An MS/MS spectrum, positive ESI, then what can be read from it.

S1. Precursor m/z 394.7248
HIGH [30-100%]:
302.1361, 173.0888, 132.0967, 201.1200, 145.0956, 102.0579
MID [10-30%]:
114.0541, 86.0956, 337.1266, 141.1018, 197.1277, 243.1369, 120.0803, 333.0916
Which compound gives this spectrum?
Small ions: 120.0803 C8H10N+, 86.0956 C5H12N+. Observed at 243 s.

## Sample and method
Organism: Homo sapiens
Mass spectrometer: maXis
Study design: Cross-sectional and some longitudinal sputum samples from adult patients were profiled by untargeted LC-MS/MS to relate sputum metabolome to disease severity and microbiome. Samples were extracted with ethyl acetate/methanol and with ethanol.
Method: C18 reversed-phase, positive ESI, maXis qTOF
Material: sputum
Dataset: Cross Sectional CF Sputum Samples
